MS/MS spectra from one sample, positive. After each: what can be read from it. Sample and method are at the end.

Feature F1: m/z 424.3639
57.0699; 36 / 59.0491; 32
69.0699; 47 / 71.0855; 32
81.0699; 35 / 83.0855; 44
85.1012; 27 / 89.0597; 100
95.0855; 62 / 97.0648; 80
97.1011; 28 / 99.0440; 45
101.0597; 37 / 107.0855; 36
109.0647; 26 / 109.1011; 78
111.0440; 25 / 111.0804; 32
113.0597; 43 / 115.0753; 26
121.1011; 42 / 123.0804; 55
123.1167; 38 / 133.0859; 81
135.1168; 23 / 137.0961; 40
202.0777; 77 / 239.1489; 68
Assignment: [M+NH4]+ of C22H46O6; a weak lead is Laureth-5, CCCCCCCCCCCCOCCOCCOCCOCCOCCO or something close to it. This scan alone may not settle the call. Eluted at 619 s.
Assigned peaks: m/z 239.1489 C10H23O6+; m/z 137.0961 C9H13O+; m/z 135.1168 C10H15+; m/z 123.1167 C9H15+; m/z 115.0753 C6H11O2+; m/z 113.0597 C6H9O2+; m/z 111.0804 C7H11O+; m/z 111.0440 C6H7O2+; m/z 109.1011 C8H13+; m/z 109.0647 C7H9O+; m/z 107.0855 C8H11+; m/z 101.0597 C5H9O2+; m/z 99.0440 C5H7O2+; m/z 97.1011 C7H13+; m/z 97.0648 C6H9O+; m/z 95.0855 C7H11+; m/z 85.1012 C6H13+; m/z 83.0855 C6H11+; m/z 81.0699 C6H9+; m/z 71.0855 C5H11+; m/z 69.0699 C5H9+; m/z 59.0491 C3H7O+; m/z 57.0699 C4H9+
Chance of each structure for C22H46O6 [M+NH4]+: Laureth-5, CCCCCCCCCCCCOCCOCCOCCOCCOCCO: 0.56; none of these: 0.44

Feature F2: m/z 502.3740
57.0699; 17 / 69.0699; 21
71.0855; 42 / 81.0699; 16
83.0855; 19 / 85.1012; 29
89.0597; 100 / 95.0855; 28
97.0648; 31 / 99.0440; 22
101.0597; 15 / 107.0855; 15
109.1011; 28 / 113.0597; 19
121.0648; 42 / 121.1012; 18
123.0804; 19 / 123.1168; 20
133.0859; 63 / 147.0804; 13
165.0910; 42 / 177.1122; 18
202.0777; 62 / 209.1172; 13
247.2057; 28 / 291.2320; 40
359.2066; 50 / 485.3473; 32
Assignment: C27H52NO7+; most likely C27H48O7 as [M+NH4]+. No structure assigned. This scan alone may not settle the call. Eluted at 623 s.
Assigned peaks: m/z 485.3473 C27H49O7+ (loss of NH3); m/z 359.2066 C18H31O7+; m/z 247.2057 C17H27O+; m/z 209.1172 C12H17O3+; m/z 165.0910 C10H13O2+; m/z 147.0804 C10H11O+; m/z 123.1168 C9H15+; m/z 121.0648 C8H9O+; m/z 113.0597 C6H9O2+; m/z 109.1011 C8H13+; m/z 107.0855 C8H11+; m/z 101.0597 C5H9O2+; m/z 99.0440 C5H7O2+; m/z 97.0648 C6H9O+; m/z 95.0855 C7H11+; m/z 85.1012 C6H13+; m/z 83.0855 C6H11+; m/z 81.0699 C6H9+; m/z 71.0855 C5H11+; m/z 69.0699 C5H9+; m/z 57.0699 C4H9+
Chance of each structure for C27H48O7 [M+NH4]+: CCCCCCCCCc1ccc(OCCOCCOCCOCCOCCOCCO)cc1: 0.24; none of these: 0.76

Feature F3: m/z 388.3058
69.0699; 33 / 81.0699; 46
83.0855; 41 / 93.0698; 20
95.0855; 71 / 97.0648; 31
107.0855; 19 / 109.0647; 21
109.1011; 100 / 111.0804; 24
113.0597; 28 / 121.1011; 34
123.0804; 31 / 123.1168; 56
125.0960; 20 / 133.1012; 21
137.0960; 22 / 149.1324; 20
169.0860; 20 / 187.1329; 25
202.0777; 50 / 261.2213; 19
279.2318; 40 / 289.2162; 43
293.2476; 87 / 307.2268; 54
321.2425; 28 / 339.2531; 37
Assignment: C21H42NO5+; most likely C21H38O5 as [M+NH4]+. No structure assigned. This scan alone may not settle the call. Eluted at 631 s.
Assigned peaks: m/z 339.2531 C20H35O4+ (loss of CH7NO); m/z 321.2425 C20H33O3+ (loss of CH9NO2); m/z 307.2268 C19H31O3+ (loss of C2H11NO2); m/z 293.2476 C19H33O2+ (loss of C2H9NO3); m/z 289.2162 C19H29O2+ (loss of C2H13NO3); m/z 279.2318 C18H31O2+; m/z 261.2213 C18H29O+; m/z 187.1329 C10H19O3+; m/z 169.0860 C9H13O3+; m/z 149.1324 C11H17+; m/z 137.0960 C9H13O+; m/z 133.1012 C10H13+; m/z 125.0960 C8H13O+; m/z 123.1168 C9H15+; m/z 113.0597 C6H9O2+; m/z 111.0804 C7H11O+; m/z 109.1011 C8H13+; m/z 109.0647 C7H9O+; m/z 107.0855 C8H11+; m/z 97.0648 C6H9O+; m/z 95.0855 C7H11+; m/z 93.0698 C7H9+; m/z 83.0855 C6H11+; m/z 81.0699 C6H9+; m/z 69.0699 C5H9+

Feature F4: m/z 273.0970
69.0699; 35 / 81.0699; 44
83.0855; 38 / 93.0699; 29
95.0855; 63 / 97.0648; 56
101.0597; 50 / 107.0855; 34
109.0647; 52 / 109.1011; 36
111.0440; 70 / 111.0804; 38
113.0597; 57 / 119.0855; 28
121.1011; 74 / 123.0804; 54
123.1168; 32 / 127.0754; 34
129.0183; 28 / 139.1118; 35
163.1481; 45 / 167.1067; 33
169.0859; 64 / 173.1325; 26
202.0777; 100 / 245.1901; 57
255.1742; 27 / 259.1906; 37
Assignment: Ion formula probably C12H17O7+. Eluted at 634 s.
Assigned peaks: m/z 169.0859 C9H13O3+; m/z 167.1067 C10H15O2+; m/z 139.1118 C9H15O+; m/z 129.0183 C5H5O4+; m/z 127.0754 C7H11O2+; m/z 123.1168 C9H15+; m/z 119.0855 C9H11+; m/z 113.0597 C6H9O2+; m/z 111.0804 C7H11O+; m/z 111.0440 C6H7O2+; m/z 109.1011 C8H13+; m/z 109.0647 C7H9O+; m/z 107.0855 C8H11+; m/z 101.0597 C5H9O2+; m/z 97.0648 C6H9O+; m/z 95.0855 C7H11+; m/z 93.0699 C7H9+; m/z 83.0855 C6H11+; m/z 81.0699 C6H9+; m/z 69.0699 C5H9+

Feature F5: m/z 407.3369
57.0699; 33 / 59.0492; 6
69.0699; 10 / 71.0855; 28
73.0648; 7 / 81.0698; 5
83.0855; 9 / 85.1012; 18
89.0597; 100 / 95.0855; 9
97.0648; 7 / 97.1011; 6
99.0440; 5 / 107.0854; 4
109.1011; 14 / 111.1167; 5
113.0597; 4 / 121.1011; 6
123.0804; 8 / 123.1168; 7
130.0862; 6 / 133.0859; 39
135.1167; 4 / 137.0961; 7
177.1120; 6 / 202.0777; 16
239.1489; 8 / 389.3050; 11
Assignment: Likely Laureth-5, CCCCCCCCCCCCOCCOCCOCCOCCOCCO or a close isomer (C22H46O6, [M+H]+). Class: Organooxygen compounds. Eluted at 641 s.
Assigned peaks: m/z 239.1489 C10H23O6+; m/z 137.0961 C9H13O+; m/z 135.1167 C10H15+; m/z 123.1168 C9H15+; m/z 113.0597 C6H9O2+; m/z 111.1167 C8H15+; m/z 109.1011 C8H13+; m/z 107.0854 C8H11+; m/z 99.0440 C5H7O2+; m/z 97.1011 C7H13+; m/z 97.0648 C6H9O+; m/z 95.0855 C7H11+; m/z 85.1012 C6H13+; m/z 83.0855 C6H11+; m/z 81.0698 C6H9+; m/z 73.0648 C4H9O+; m/z 71.0855 C5H11+; m/z 69.0699 C5H9+; m/z 59.0492 C3H7O+; m/z 57.0699 C4H9+
Chance of each structure for C22H46O6 [M+H]+: Laureth-5, CCCCCCCCCCCCOCCOCCOCCOCCOCCO: 0.78; none of these: 0.22

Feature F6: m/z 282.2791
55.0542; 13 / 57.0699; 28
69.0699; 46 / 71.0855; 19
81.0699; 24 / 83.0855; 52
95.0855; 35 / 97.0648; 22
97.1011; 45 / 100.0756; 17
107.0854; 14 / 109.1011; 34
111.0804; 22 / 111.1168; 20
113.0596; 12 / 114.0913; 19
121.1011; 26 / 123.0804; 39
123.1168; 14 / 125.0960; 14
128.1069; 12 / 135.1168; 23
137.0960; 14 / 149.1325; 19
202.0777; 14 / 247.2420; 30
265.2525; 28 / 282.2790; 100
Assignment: C18H36NO+; most likely C18H35NO as [M+H]+. No structure assigned. Class: Fatty Acyls. Eluted at 671 s.
Assigned peaks: m/z 282.2790 C18H36NO+ (precursor); m/z 265.2525 C18H33O+ (loss of NH3); m/z 247.2420 C18H31+ (loss of H2O + NH3); m/z 149.1325 C11H17+; m/z 137.0960 C9H13O+; m/z 135.1168 C10H15+; m/z 128.1069 C7H14NO+; m/z 125.0960 C8H13O+; m/z 123.1168 C9H15+; m/z 114.0913 C6H12NO+; m/z 111.1168 C8H15+; m/z 111.0804 C7H11O+; m/z 109.1011 C8H13+; m/z 107.0854 C8H11+; m/z 100.0756 C5H10NO+; m/z 97.1011 C7H13+; m/z 97.0648 C6H9O+; m/z 95.0855 C7H11+; m/z 83.0855 C6H11+; m/z 81.0699 C6H9+; m/z 71.0855 C5H11+; m/z 69.0699 C5H9+; m/z 57.0699 C4H9+; m/z 55.0542 C4H7+

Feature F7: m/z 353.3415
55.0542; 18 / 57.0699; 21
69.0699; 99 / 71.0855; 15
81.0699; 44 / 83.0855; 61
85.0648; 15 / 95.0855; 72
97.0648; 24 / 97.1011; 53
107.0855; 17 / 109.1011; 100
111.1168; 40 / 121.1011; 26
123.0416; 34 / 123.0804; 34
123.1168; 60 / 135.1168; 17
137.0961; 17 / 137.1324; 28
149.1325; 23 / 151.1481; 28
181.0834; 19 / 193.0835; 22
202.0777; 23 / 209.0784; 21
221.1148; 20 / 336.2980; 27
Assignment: C23H45O2+; most likely C23H44O2 as [M+H]+. No structure assigned. Eluted at 688 s.
Assigned peaks: m/z 151.1481 C11H19+; m/z 149.1325 C11H17+; m/z 137.1324 C10H17+; m/z 137.0961 C9H13O+; m/z 135.1168 C10H15+; m/z 123.1168 C9H15+; m/z 111.1168 C8H15+; m/z 109.1011 C8H13+; m/z 107.0855 C8H11+; m/z 97.1011 C7H13+; m/z 97.0648 C6H9O+; m/z 95.0855 C7H11+; m/z 85.0648 C5H9O+; m/z 83.0855 C6H11+; m/z 81.0699 C6H9+; m/z 71.0855 C5H11+; m/z 69.0699 C5H9+; m/z 57.0699 C4H9+; m/z 55.0542 C4H7+

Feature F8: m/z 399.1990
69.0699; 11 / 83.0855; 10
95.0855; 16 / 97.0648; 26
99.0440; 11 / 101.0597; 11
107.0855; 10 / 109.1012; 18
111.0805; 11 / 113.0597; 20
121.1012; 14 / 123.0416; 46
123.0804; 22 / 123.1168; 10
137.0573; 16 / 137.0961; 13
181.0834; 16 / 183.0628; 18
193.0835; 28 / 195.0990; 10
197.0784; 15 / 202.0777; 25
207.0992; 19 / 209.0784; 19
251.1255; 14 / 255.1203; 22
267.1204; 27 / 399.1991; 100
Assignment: C18H32NaO8+; most likely C18H32O8 as [M+Na]+. No structure assigned. Eluted at 718 s.
Assigned peaks: m/z 399.1991 C18H32NaO8+ (precursor); m/z 267.1204 C12H20NaO5+; m/z 255.1203 C11H20NaO5+; m/z 251.1255 C12H20NaO4+; m/z 209.0784 C9H14NaO4+; m/z 207.0992 C10H16NaO3+; m/z 197.0784 C8H14NaO4+; m/z 195.0990 C9H16NaO3+; m/z 193.0835 C9H14NaO3+; m/z 183.0628 C7H12NaO4+; m/z 181.0834 C8H14NaO3+; m/z 137.0961 C9H13O+; m/z 137.0573 C6H10NaO2+; m/z 123.1168 C9H15+; m/z 123.0416 C5H8NaO2+; m/z 113.0597 C6H9O2+; m/z 111.0805 C7H11O+; m/z 109.1012 C8H13+; m/z 107.0855 C8H11+; m/z 101.0597 C5H9O2+; m/z 99.0440 C5H7O2+; m/z 97.0648 C6H9O+; m/z 95.0855 C7H11+; m/z 83.0855 C6H11+; m/z 69.0699 C5H9+

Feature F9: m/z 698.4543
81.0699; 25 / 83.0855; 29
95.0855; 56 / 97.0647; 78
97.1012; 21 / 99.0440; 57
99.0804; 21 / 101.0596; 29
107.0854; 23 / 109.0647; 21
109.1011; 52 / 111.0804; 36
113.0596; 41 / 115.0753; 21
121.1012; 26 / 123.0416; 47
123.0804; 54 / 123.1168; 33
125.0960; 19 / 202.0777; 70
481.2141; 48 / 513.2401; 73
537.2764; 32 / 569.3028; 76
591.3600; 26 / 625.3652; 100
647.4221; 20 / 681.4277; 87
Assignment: Mass differences fit NH3 to 681.4277. Fragments with one fitting formula: 125.0960 C8H13O+, 123.1168 C9H15+, 115.0753 C6H11O2+, 113.0596 C6H9O2+, 111.0804 C7H11O+, 109.1011 C8H13+, 109.0647 C7H9O+, 107.0854 C8H11+, 101.0596 C5H9O2+, 99.0804 C6H11O+, 99.0440 C5H7O2+, 97.1012 C7H13+, 97.0647 C6H9O+, 95.0855 C7H11+, 83.0855 C6H11+, 81.0699 C6H9+. Eluted at 786 s.

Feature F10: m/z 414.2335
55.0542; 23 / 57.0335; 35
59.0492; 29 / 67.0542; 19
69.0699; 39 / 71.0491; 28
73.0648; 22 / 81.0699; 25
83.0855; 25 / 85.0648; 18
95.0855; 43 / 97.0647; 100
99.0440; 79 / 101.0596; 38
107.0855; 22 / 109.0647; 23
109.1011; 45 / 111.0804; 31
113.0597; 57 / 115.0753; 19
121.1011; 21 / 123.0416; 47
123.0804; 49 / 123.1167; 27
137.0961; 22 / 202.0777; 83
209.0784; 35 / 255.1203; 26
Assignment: C17H36NO10+; most likely C17H32O10 as [M+NH4]+. No structure assigned. Eluted at 837 s.
Assigned peaks: m/z 137.0961 C9H13O+; m/z 123.1167 C9H15+; m/z 115.0753 C6H11O2+; m/z 113.0597 C6H9O2+; m/z 111.0804 C7H11O+; m/z 109.1011 C8H13+; m/z 109.0647 C7H9O+; m/z 107.0855 C8H11+; m/z 101.0596 C5H9O2+; m/z 99.0440 C5H7O2+; m/z 97.0647 C6H9O+; m/z 95.0855 C7H11+; m/z 85.0648 C5H9O+; m/z 83.0855 C6H11+; m/z 81.0699 C6H9+; m/z 73.0648 C4H9O+; m/z 71.0491 C4H7O+; m/z 69.0699 C5H9+; m/z 67.0542 C5H7+; m/z 59.0492 C3H7O+; m/z 57.0335 C3H5O+; m/z 55.0542 C4H7+

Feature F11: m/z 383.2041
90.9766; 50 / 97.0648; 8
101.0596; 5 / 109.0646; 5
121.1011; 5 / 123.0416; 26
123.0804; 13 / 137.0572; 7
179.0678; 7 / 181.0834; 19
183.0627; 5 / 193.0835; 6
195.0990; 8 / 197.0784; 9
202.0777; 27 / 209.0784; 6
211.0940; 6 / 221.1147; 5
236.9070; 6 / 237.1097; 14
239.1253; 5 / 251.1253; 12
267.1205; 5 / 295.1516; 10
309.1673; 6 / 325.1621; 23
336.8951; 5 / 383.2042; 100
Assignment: Fragments with one fitting formula: 109.0646 C7H9O+, 101.0596 C5H9O2+, 97.0648 C6H9O+. Eluted at 853 s.

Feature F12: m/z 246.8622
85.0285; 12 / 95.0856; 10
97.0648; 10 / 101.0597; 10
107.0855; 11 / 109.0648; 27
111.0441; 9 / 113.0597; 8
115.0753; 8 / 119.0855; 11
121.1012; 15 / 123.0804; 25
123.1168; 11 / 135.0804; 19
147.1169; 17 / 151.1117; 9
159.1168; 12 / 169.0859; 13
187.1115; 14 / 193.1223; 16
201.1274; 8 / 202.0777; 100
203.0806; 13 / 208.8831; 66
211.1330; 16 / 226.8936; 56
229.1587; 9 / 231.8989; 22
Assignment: Unassigned. Eluted at 854 s.

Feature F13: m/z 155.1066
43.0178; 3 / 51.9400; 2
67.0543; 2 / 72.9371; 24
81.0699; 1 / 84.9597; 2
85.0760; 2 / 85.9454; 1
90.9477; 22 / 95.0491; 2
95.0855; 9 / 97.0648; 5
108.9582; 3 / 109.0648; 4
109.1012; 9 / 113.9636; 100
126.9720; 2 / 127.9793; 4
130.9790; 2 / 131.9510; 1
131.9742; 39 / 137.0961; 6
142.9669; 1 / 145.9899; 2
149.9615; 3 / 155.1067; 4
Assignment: C9H15O2+; most likely C9H14O2 as [M+H]+. No structure assigned. Some main peaks are unassigned, so the spectrum may be mixed. Eluted at 865 s.

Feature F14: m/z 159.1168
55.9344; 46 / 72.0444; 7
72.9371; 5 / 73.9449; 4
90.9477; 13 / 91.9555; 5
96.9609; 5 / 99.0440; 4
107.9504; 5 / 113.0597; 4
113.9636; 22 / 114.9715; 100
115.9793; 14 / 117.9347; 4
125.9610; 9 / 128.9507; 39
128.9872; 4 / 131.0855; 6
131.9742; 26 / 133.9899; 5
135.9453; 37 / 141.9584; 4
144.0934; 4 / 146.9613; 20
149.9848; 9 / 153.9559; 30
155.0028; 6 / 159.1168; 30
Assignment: The ion is C12H15+. This ion alone may not settle the call. Some main peaks are unassigned, so the spectrum may be mixed. Eluted at 906 s.

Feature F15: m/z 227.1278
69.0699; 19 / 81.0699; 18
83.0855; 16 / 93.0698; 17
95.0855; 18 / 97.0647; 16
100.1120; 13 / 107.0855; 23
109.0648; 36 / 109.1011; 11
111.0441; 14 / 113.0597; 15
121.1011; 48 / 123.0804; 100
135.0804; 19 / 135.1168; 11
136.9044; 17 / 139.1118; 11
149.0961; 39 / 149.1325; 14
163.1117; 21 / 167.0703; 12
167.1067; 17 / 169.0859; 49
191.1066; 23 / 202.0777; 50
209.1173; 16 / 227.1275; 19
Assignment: C12H19O4+; most likely C12H18O4 as [M+H]+. No structure assigned. Eluted at 926 s.
Assigned peaks: m/z 227.1275 C12H19O4+ (precursor); m/z 209.1173 C12H17O3+ (loss of H2O); m/z 191.1066 C12H15O2+ (loss of 2 H2O); m/z 169.0859 C9H13O3+ (loss of C3H6O); m/z 167.1067 C10H15O2+ (loss of C2H4O2); m/z 167.0703 C9H11O3+ (loss of C3H8O); m/z 163.1117 C11H15O+ (loss of CH2O2 + H2O); m/z 149.1325 C11H17+ (loss of CH2O4); m/z 149.0961 C10H13O+ (loss of C2H6O3); m/z 139.1118 C9H15O+ (loss of C3H4O3); m/z 135.1168 C10H15+ (loss of C2H4O4); m/z 135.0804 C9H11O+ (loss of C3H8O3); m/z 113.0597 C6H9O2+; m/z 111.0441 C6H7O2+; m/z 109.1011 C8H13+; m/z 109.0648 C7H9O+; m/z 107.0855 C8H11+; m/z 97.0647 C6H9O+; m/z 95.0855 C7H11+; m/z 93.0698 C7H9+; m/z 83.0855 C6H11+; m/z 81.0699 C6H9+; m/z 69.0699 C5H9+

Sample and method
Instrument: Orbitrap Exploris 120
Preparation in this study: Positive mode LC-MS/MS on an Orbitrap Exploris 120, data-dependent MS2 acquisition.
This injection: method: positive mode, MS2, Orbitrap Exploris 120; material: algal extract mixed with marine dissolved organic matter
Title: DOM Interlab LCMS Study - Lab 19
